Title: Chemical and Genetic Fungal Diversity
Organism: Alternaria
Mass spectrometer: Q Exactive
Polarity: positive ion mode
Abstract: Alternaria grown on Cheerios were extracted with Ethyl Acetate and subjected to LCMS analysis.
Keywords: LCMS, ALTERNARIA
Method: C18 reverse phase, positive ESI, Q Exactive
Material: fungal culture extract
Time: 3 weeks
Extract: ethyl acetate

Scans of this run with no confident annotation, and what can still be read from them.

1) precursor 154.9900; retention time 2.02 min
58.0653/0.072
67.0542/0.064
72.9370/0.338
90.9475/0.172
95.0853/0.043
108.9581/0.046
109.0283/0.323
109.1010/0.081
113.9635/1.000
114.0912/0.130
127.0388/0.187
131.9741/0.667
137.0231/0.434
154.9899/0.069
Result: Probably not a sample metabolite as such: iron adduct ion, FeC4H7N2O+. (p = 0.93)

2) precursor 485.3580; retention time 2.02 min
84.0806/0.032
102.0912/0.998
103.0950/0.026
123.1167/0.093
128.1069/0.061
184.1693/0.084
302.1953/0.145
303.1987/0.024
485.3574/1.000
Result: [M+H]+ of C26H48N2O6, probably CC1(C)CC(OC(=O)CCC(=O)OC2CC(C)(C)N(CCO)C(C)(C)C2)CC(C)(C)N1CCO. Class: Piperidines. (p = 0.72).
Structure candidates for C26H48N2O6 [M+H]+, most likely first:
CC1(C)CC(OC(=O)CCC(=O)OC2CC(C)(C)N(CCO)C(C)(C)C2)CC(C)(C)N1CCO: 0.72
CCON1C(C)(C)CC(OC(=O)CCC(=O)OC2CC(C)(C)N(OCC)C(C)(C)C2)CC1(C)C: 0.04
none of these: 0.24
Assigned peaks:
485.3574 precursor
302.1953 C15H28NO5+ from *OC(=O)CCC(=O)OC1CC(C)(C)N(CCO)C(C)(C)C1
184.1693 C11H22NO+ from *C1CC(C)(C)N(CCO)C(C)(C)C1
128.1069 C7H14NO+
123.1167 C9H15+
102.0912 C5H12NO+

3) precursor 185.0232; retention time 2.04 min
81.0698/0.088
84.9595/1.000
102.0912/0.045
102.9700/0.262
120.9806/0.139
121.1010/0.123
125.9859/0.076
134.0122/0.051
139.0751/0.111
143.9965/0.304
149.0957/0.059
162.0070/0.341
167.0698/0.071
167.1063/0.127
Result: Probably not a sample metabolite as such: calcium adduct ion, CaC5H9N2O3+. (p = 0.93)

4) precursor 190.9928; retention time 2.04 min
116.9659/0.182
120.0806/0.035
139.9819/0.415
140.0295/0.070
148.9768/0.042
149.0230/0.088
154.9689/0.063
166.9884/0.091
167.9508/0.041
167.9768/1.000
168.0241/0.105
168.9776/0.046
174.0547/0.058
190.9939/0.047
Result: Likely inorganic or metal-containing ion. (p = 0.80)

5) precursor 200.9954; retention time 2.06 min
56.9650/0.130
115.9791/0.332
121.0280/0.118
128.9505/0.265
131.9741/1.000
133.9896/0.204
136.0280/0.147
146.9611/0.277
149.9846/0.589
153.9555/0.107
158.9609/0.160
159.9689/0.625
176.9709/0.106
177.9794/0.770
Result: Likely inorganic or metal-containing ion. (p = 0.80)

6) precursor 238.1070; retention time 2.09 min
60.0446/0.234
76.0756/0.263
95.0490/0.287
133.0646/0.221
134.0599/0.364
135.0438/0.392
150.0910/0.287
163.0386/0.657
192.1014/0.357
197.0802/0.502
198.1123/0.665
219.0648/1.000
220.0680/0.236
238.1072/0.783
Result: The ion is C12H16NO4+. (p = 0.98).
Assigned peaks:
238.1072 precursor
197.0802 C10H13O4+ (C2H3N lost)
192.1014 C11H14NO2+ (CH2O2 lost)
163.0386 C9H7O3+ (C3H9NO lost)
150.0910 C9H12NO+ (C3H4O3 lost)
135.0438 C8H7O2+
134.0599 C8H8NO+
133.0646 C9H9O+
95.0490 C6H7O+
76.0756 C3H10NO+
60.0446 C2H6NO+

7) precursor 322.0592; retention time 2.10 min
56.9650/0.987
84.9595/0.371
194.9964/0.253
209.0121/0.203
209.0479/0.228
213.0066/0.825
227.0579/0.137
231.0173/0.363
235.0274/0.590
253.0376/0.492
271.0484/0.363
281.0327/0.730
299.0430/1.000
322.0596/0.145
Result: Probably not a sample metabolite as such: calcium adduct ion, CaC13H16NO6+. (p = 0.72)

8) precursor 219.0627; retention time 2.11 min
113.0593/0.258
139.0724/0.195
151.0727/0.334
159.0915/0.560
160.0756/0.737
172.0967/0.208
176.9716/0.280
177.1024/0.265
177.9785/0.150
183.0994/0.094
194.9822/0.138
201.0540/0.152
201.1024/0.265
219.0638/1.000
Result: Best ion formula, uncertain: C10H12NaO4+.

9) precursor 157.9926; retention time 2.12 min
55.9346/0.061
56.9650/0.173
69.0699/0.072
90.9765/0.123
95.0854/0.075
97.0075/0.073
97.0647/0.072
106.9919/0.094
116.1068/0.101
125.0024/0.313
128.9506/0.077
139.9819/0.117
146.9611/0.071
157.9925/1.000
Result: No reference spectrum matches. No confident formula. Losses from the precursor: H2O to 139.9819.

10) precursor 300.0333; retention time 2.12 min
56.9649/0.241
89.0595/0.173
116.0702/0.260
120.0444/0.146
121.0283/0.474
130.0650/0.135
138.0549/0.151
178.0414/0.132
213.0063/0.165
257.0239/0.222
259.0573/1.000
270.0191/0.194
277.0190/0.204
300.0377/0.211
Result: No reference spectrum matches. No confident formula. By mass alone: 138.0549 C7H8NO2+, 130.0650 C9H8N+, 116.0702 C5H10NO2+, 89.0595 C4H9O2+. Commonly read as 89.0595 (polyethylene glycol unit), though other structures fit.

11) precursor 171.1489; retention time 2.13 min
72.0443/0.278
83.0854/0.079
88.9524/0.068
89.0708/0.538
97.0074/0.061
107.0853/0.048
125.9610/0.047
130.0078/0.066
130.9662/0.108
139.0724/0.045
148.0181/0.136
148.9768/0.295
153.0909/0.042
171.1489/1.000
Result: [M+H]+ of C9H18N2O; a weak lead is 3-Cyclohexyl-1,1-dimethylurea, CN(C)C(=O)NC1CCCCC1 or something close to it. (p = 0.57).
Structure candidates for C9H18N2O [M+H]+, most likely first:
3-Cyclohexyl-1,1-dimethylurea, CN(C)C(=O)NC1CCCCC1: 0.48
none of these: 0.52
Assigned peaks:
171.1489 precursor
107.0853 C8H11+ (CH8N2O lost)
89.0708 C3H9N2O+ (C6H10 lost)
83.0854 C6H11+ (C3H8N2O lost)
72.0443 C3H6NO+ (C6H13N lost)

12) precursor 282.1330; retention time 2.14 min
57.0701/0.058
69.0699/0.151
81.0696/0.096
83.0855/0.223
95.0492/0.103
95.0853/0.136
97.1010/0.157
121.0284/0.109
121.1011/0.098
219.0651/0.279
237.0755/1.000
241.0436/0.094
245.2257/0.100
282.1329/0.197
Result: C14H20NO5+; most likely C14H16O5 as [M+NH4]+. No structure assigned. (p = 0.76).
Assigned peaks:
282.1329 precursor
237.0755 C12H13O5+ (C2H7N lost)
219.0651 C12H11O4+ (C2H9NO lost)
121.1011 C9H13+
121.0284 C7H5O2+
97.1010 C7H13+
95.0853 C7H11+
95.0492 C6H7O+
83.0855 C6H11+
81.0696 C6H9+
69.0699 C5H9+
57.0701 C4H9+

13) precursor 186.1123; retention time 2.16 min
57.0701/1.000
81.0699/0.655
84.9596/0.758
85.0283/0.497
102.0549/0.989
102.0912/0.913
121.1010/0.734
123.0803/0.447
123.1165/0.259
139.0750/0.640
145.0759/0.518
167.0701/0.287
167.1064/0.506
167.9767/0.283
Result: Best ion formula, uncertain: C9H16NO3+. (p = 0.75).
Assigned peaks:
139.0750 C8H11O2+ (CH5NO lost)
123.0803 C8H11O+ (CH5NO2 lost)
85.0283 C4H5O2+
81.0699 C6H9+
57.0701 C4H9+

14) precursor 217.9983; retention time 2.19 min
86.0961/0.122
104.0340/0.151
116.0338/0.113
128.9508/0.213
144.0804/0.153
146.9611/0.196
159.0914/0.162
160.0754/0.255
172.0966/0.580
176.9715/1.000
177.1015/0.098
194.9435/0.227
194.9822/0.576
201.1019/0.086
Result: Probably not a sample metabolite as such: iron adduct ion, FeC5H10N2O4+. (p = 0.68)

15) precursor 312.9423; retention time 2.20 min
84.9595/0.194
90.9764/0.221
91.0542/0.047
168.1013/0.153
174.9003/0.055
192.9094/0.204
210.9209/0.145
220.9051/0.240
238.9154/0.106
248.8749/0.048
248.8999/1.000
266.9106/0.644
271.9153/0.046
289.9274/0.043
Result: Likely inorganic or metal-containing ion. (p = 0.80)

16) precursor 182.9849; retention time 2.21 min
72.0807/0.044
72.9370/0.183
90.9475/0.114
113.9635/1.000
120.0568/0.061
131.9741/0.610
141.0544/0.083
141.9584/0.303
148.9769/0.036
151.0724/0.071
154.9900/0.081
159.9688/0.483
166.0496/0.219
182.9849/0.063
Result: Likely inorganic or metal-containing ion. (p = 0.80)

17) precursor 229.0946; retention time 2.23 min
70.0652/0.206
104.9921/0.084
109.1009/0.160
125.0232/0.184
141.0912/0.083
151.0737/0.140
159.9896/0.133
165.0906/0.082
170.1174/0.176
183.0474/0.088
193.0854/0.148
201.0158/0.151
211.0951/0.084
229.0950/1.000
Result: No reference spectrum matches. No confident formula. By mass alone: 109.1009 C8H13+, 70.0652 C4H8N+. Commonly read as 70.0652 (proline immonium), though other structures fit.

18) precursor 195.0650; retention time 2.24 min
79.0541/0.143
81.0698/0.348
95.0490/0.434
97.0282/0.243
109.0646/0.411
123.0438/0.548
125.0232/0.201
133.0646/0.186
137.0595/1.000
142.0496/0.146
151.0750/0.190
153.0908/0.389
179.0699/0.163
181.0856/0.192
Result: C10H11O4+; most likely C10H10O4 as [M+H]+. No structure assigned. (p = 0.74).
Assigned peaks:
151.0750 C9H11O2+ (CO2 lost)
137.0595 C8H9O2+ (C2H2O2 lost)
133.0646 C9H9O+ (CH2O3 lost)
125.0232 C6H5O3+ (C4H6O lost)
123.0438 C7H7O2+ (C3H4O2 lost)
109.0646 C7H9O+ (C3H2O3 lost)
97.0282 C5H5O2+ (C5H6O2 lost)
95.0490 C6H7O+
81.0698 C6H9+
79.0541 C6H7+

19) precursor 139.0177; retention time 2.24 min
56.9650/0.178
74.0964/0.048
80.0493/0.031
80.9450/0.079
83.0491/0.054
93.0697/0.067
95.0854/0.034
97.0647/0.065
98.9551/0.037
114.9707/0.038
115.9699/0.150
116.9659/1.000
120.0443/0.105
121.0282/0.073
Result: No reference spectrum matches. No confident formula.

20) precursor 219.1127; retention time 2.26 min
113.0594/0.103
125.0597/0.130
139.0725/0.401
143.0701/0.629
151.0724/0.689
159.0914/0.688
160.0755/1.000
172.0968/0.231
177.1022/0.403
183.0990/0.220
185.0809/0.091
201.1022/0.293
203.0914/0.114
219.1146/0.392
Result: C12H15N2O2+; most likely C12H14N2O2 as [M+H]+. No structure assigned. (p = 0.74).
Structure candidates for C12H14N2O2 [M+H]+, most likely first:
N-Acetylserotonin, CC(=O)NCCc1c[nH]c2ccc(O)cc12: 0.15
none of these: 0.85
Assigned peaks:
219.1146 precursor
201.1022 C12H13N2O+ (H2O lost)
177.1022 C10H13N2O+ (C2H2O lost)
160.0755 C10H10NO+ (C2H5NO lost)
159.0914 C10H11N2+ (C2H4O2 lost)
125.0597 C7H9O2+ (C5H6N2 lost)
113.0594 C6H9O2+

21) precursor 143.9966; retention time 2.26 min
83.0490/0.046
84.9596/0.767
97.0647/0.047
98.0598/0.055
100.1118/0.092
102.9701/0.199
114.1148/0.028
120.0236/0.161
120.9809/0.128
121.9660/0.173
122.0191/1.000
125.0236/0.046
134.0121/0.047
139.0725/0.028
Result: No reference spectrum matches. No confident formula.

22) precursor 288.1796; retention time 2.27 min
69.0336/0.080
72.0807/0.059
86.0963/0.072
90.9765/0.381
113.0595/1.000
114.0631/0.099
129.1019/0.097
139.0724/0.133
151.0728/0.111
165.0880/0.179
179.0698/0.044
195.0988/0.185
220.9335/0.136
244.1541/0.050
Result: C14H26NO5+; most likely C14H22O5 as [M+NH4]+. No structure assigned. Some main peaks are unassigned, so the spectrum may be mixed.

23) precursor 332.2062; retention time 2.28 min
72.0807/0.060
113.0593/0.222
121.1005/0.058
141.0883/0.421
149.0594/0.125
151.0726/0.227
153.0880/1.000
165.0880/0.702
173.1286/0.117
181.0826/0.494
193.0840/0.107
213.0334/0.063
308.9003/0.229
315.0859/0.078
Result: Best ion formula, uncertain: C16H30NO6+. A better scan would help confirm this. Some main peaks are unassigned, so the spectrum may be mixed.

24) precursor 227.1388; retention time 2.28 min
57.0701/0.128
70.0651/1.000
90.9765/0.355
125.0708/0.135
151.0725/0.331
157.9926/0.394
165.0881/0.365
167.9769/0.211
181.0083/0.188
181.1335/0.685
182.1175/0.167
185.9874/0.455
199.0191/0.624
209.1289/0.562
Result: The ion is C11H19N2O3+. Some main peaks are unassigned, so the spectrum may be mixed.

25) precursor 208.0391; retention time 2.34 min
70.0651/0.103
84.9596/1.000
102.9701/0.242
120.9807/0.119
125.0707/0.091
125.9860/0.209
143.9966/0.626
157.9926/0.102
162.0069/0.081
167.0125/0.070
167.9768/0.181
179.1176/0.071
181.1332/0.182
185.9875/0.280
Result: Probably not a sample metabolite as such: calcium adduct ion, CaC7H10N3O2+. (p = 0.63)

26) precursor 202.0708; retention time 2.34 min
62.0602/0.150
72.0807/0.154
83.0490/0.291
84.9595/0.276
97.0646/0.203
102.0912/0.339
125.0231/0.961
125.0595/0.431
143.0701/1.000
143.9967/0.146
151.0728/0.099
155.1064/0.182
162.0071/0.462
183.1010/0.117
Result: Best ion formula, uncertain: C8H12NO5+. (p = 0.78).
Assigned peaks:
143.0701 C7H11O3+ (CHNO2 lost)
125.0595 C7H9O2+ (CH3NO3 lost)
125.0231 C6H5O3+ (C2H7NO2 lost)
97.0646 C6H9O+
83.0490 C5H7O+

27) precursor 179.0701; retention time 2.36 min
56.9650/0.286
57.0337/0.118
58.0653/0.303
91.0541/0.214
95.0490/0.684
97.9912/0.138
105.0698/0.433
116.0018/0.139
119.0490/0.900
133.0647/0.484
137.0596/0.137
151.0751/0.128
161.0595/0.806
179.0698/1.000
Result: C10H11O3+; most likely C10H10O3 as [M+H]+. No structure assigned. (p = 0.86).
Assigned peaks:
179.0698 precursor
161.0595 C10H9O2+ (H2O lost)
151.0751 C9H11O2+ (CO lost)
137.0596 C8H9O2+ (C2H2O lost)
133.0647 C9H9O+ (CH2O2 lost)
119.0490 C8H7O+ (C2H4O2 lost)
105.0698 C8H9+ (C2H2O3 lost)
95.0490 C6H7O+ (C4H4O2 lost)
91.0541 C7H7+ (C3H4O3 lost)
57.0337 C3H5O+

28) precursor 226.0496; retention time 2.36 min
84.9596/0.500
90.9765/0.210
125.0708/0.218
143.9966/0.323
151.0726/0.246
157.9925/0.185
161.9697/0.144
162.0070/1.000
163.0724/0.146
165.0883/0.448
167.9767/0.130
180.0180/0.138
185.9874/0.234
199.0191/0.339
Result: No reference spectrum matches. No confident formula.

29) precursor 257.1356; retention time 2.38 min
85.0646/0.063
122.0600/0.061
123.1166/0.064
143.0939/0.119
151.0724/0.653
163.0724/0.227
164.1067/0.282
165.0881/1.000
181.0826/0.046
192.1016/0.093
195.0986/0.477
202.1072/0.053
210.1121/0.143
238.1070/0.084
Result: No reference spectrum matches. No confident formula. By mass alone: 164.1067 C10H14NO+, 122.0600 C7H8NO+, 85.0646 C5H9O+.
